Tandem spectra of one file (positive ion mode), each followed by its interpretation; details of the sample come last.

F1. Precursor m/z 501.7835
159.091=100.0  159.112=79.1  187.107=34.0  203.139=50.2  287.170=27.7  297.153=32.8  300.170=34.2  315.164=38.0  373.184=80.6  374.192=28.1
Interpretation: Fragments with one fitting formula: 159.091 C10H11N2+. Often a marker: 159.091 (tryptophan immonium); isomers are possible. Retention time: 262 s.

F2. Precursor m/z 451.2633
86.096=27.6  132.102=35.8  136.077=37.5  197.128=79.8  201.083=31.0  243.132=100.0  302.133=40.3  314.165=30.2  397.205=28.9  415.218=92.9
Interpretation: Fragments with one fitting formula: 132.102 C6H14NO2+, 86.096 C5H12N+. Often a marker: 86.096 (leucine or isoleucine immonium); isomers are possible. Retention time: 263 s.

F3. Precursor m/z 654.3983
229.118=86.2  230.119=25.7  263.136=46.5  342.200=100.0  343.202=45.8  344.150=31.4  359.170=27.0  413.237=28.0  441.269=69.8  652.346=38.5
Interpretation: Unknown. Retention time: 263 s.

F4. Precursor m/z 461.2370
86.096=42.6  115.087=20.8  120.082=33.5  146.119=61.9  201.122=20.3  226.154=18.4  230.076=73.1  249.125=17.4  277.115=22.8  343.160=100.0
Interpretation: Fragments with one fitting formula: 115.087 C5H11N2O+, 86.096 C5H12N+. Retention time: 265 s.

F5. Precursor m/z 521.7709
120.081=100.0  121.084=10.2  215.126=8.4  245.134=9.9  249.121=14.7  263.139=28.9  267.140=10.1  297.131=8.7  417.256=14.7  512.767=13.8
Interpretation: Fragments with one fitting formula: 120.081 C8H10N+. Often a marker: 120.081 (phenylalanine immonium); isomers are possible. Retention time: 267 s.

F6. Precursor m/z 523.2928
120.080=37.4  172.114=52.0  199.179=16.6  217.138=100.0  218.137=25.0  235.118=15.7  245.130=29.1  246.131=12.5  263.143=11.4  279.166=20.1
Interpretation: Tentative composition C26H43N4O5S+. A better scan would help confirm this. Retention time: 271 s.

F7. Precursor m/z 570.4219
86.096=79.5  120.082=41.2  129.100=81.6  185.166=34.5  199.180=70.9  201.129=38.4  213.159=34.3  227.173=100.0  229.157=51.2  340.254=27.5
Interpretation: Tentative composition C29H56N5O6+. A better scan would help confirm this. Estimated probability 0.72. Retention time: 274 s.
Peak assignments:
- m/z 86.096 C5H12N+
- m/z 199.180 C11H23N2O+
- m/z 213.159 C11H21N2O2+
- m/z 229.157 C14H19N3+•
- m/z 340.254 C13H34N5O5+

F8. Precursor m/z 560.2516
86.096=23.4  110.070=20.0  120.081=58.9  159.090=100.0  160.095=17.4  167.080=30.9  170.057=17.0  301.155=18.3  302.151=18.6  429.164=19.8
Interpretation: Likely formula C27H37N5O6S ([M+H]+, ion C27H38N5O6S+). A better scan would help confirm this. Estimated probability 0.74. Retention time: 277 s.
Peak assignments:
- m/z 86.096 C5H12N+
- m/z 110.070 C5H8N3+
- m/z 120.081 C8H10N+
- m/z 167.080 C6H9N5O+•
- m/z 170.057 C8H10O4+•
- m/z 301.155 C17H21N2O3+
- m/z 429.164 C26H25N2O2S+

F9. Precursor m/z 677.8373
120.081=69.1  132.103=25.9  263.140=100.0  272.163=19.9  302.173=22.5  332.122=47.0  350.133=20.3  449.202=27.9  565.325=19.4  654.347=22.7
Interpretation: Fragments with one fitting formula: 120.081 C8H10N+. Often a marker: 120.081 (phenylalanine immonium); isomers are possible. Retention time: 280 s.

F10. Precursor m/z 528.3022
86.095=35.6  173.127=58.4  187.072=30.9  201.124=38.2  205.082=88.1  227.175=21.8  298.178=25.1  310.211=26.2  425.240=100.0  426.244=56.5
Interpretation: No confident match or formula. Retention time: 282 s.

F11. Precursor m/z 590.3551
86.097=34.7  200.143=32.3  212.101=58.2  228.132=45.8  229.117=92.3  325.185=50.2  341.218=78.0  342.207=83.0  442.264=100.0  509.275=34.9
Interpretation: Fragments with one fitting formula: 86.097 C5H12N+. Often a marker: 86.097 (leucine or isoleucine immonium); isomers are possible. Retention time: 284 s.

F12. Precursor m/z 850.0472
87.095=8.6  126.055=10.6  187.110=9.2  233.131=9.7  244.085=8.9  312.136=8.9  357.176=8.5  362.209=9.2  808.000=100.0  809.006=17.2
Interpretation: Precursor loses C3H6 to 808.000. Fragments with one fitting formula: 126.055 C6H8NO2+. Retention time: 294 s.

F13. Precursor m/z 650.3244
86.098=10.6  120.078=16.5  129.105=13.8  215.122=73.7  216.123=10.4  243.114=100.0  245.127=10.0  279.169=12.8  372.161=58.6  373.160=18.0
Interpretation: Unassigned. Retention time: 298 s.

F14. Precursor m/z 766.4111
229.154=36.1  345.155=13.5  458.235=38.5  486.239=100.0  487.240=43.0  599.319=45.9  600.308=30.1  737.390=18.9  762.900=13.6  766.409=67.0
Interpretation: No confident match or formula. Retention time: 300 s.

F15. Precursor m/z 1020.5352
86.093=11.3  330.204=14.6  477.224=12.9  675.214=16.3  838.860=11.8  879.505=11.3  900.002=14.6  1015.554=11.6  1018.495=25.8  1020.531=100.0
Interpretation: Tentative composition C49H82NO21+. Retention time: 311 s.

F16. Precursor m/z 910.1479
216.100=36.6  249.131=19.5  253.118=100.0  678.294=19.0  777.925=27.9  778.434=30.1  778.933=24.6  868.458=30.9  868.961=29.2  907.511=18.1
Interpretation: Tentative composition C27H43N7O20P3S+. Much of the strong signal is not assigned to this ion. Retention time: 323 s.

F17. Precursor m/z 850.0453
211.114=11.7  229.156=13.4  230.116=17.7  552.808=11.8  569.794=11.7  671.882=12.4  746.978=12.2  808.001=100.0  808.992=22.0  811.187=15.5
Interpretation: Precursor loses C3H6 to 808.001. Retention time: 341 s.

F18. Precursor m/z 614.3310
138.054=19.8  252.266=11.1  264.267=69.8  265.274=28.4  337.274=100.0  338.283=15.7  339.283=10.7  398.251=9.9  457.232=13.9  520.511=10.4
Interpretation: Tentative formulas, best first: C29H53NNaO9S+ 0.11. Retention time: 381 s.

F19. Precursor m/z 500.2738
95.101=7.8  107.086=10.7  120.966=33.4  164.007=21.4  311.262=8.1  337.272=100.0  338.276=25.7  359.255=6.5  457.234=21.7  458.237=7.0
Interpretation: A weak lead: LPE 18:2, C23H44NO7P, [M+Na]+. Estimated probability 0.61. Retention time: 385 s.
Peak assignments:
- m/z 107.086 C8H11+
- m/z 359.255 C21H36NaO3+
- m/z 457.234 C21H39NaO7P+ (loss of C2H5N)

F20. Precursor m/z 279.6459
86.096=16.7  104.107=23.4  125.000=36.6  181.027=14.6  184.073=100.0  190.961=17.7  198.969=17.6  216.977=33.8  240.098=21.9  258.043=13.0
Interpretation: No annotation. Retention time: 387 s.

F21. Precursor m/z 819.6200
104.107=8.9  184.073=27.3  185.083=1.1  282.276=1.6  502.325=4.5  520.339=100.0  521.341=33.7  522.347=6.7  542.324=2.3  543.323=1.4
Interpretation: A weak lead: PC 36:2;O, C44H84NO9P, [M+NH4]+. Estimated probability 0.65. Retention time: 393 s.
Peak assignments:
- m/z 104.107 C5H14NO+
- m/z 184.073 C5H15NO4P+
- m/z 520.339 C26H51NO7P+

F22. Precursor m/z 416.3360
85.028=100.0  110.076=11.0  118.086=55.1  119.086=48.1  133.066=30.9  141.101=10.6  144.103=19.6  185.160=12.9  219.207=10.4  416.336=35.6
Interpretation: A weak lead: CAR 16:0;O, C23H45NO5, [M+H]+. Estimated probability 0.58. Retention time: 394 s.
Peak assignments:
- m/z 85.028 C4H5O2+
- m/z 118.086 C5H12NO2+
- m/z 119.086 C9H11+
- m/z 416.336 C23H46NO5+ precursor

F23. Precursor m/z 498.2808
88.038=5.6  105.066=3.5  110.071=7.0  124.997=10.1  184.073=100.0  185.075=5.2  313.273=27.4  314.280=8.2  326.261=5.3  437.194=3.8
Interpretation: Likely formula C22H44NO9P ([M+H]+, ion C22H45NO9P+). Class: Glycerophospholipids. Estimated probability 0.84. Retention time: 396 s.
Peak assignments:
- m/z 88.038 C3H6NO2+
- m/z 184.073 C5H15NO4P+
- m/z 313.273 C19H37O3+

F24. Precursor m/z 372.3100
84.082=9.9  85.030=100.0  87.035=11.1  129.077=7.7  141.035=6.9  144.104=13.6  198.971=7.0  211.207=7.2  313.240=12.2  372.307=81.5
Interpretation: The ion is C21H42NO4+. Much of the strong signal is not assigned to this ion. Retention time: 402 s.

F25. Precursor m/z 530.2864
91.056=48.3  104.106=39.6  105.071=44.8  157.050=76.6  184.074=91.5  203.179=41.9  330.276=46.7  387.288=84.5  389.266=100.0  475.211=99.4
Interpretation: Tentative composition C26H45NO8P+. Estimated probability 0.66. Retention time: 405 s.
Peak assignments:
- m/z 104.106 C5H14NO+
- m/z 157.050 C7H9O4+
- m/z 184.074 C5H15NO4P+
- m/z 203.179 C15H23+
- m/z 387.288 C25H39O3+
- m/z 389.266 C24H37O4+

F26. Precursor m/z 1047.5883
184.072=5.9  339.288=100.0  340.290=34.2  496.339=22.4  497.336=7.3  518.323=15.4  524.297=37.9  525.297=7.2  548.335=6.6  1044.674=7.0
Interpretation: Tentative composition C48H93N2O18P2+. Estimated probability 0.51. Retention time: 407 s.
Peak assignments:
- m/z 184.072 C5H15NO4P+
- m/z 339.288 C21H39O3+

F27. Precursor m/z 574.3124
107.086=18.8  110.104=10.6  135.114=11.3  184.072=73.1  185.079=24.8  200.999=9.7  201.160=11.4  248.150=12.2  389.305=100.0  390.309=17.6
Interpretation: Likely formula C28H48NO9P ([M+H]+, ion C28H49NO9P+). A better scan would help confirm this. Estimated probability 0.77. Retention time: 415 s.
Peak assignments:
- m/z 107.086 C8H11+
- m/z 184.072 C9H12O4+•
- m/z 248.150 C11H22NO5+
- m/z 389.305 C25H41O3+

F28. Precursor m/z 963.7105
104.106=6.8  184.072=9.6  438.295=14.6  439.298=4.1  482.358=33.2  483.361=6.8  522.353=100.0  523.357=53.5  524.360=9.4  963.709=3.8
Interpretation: Tentative composition C48H105N2O12P2+. Another ion of the same compound would help confirm this. Much of the strong signal is not assigned to this ion. Retention time: 416 s.

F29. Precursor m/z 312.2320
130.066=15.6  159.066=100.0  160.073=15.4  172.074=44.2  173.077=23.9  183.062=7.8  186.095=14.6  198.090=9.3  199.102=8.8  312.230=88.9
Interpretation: Tentative composition C21H30NO+. A better scan would help confirm this. Retention time: 419 s.

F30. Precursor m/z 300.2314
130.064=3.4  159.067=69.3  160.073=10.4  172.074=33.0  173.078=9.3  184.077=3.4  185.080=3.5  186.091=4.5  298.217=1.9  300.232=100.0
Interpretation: Likely formula C20H29NO ([M+H]+, ion C20H30NO+). Class: Quinolines and derivatives. A better scan would help confirm this. Estimated probability 0.76. Retention time: 425 s.
Chance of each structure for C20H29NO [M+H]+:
- 2-Undecyl-4(1H)-quinolinone, CCCCCCCCCCCc1cc(=O)c2ccccc2[nH]1 28%
- something else 72%
Peak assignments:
- m/z 159.067 C10H9NO+•
- m/z 172.074 C11H10NO+
- m/z 186.091 C12H12NO+
- m/z 300.232 C20H30NO+ precursor

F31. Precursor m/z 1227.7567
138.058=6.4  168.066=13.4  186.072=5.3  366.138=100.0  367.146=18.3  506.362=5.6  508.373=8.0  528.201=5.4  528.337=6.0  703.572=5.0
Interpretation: Likely formula C60H110N2O23 ([M+H]+, ion C60H111N2O23+). Class: Sphingolipids. Estimated probability 0.71. Retention time: 427 s.
Chance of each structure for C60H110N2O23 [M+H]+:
- Gb4Cer d18:1/16:0, CCCCCCCCCCCCCC=CC(O)C(COC1OC(CO)C(OC2OC(CO)C(OC3OC(CO)C(O)C(OC4OC(CO)C(O)C(O)C4NC(C)=O)C3O)C(O)C2O)C(O)C1O)NC(=O)CCCCCCCCCCCCCCC 14%
- GA1 d18:1/16:0, CCCCCCCCCCCCCC=CC(O)C(COC1OC(CO)C(OC2OC(CO)C(OC3OC(CO)C(O)C(OC4OC(CO)C(O)C(O)C4O)C3NC(C)=O)C(O)C2O)C(O)C1O)NC(=O)CCCCCCCCCCCCCCC 8%
- GA1 d20:0/14:1, CCCCC=CCCCCCCCC(=O)NC(COC1OC(CO)C(OC2OC(CO)C(OC3OC(CO)C(O)C(OC4OC(CO)C(O)C(O)C4O)C3NC(C)=O)C(O)C2O)C(O)C1O)C(O)CCCCCCCCCCCCCCCCC 5%
- GA1 d18:0/28:5, CCCCCCC=CCCCCCCCC(=O)NC(COC1OC(CO)C(OC2OC(CO)C(OC3OC(CO)C(O)C(OC4OC(CO)C(O)C(O)C4O)C3NC(C)=O)C(O)C2O)C(O)C1O)C(O)CCCCCCCCCCCCCCC 5%
- GA1 d18:0/32:6, CCCCCCCCCC=CCCCCC(=O)NC(COC1OC(CO)C(OC2OC(CO)C(OC3OC(CO)C(O)C(OC4OC(CO)C(O)C(O)C4O)C3NC(C)=O)C(O)C2O)C(O)C1O)C(O)CCCCCCCCCCCCCCC 4%
- something else 64%
Peak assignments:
- m/z 366.138 C14H24NO10+
- m/z 367.146 C29H19+
- m/z 506.362 C33H48NO3+

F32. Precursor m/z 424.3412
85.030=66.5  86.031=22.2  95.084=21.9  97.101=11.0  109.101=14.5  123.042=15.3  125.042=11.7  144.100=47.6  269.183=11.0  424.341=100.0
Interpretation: Tentative composition C25H46NO4+. Much of the strong signal is not assigned to this ion. Retention time: 428 s.

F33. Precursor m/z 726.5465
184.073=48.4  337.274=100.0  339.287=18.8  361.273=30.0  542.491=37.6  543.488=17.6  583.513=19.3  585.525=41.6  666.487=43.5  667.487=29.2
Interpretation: Precursor loses C2H8NO4P to 585.525. Retention time: 428 s.

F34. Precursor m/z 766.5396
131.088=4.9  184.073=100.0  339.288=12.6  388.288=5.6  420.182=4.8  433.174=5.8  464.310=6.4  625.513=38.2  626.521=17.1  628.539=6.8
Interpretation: Tentative composition C43H77NO8P+. Class: Glycerophospholipids. Estimated probability 0.58. Retention time: 433 s.
Peak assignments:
- m/z 184.073 C5H15NO4P+
- m/z 339.288 C21H39O3+
- m/z 464.310 C23H47NO6P+

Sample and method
Organism or sample type: Homo sapiens
Instrument: maXis
Method: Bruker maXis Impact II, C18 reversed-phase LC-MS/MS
Clinical group: cystic fibrosis
Extract: ethyl acetate and methanol
Material: sputum
Data set: Longitudinal CF Sputum Samples
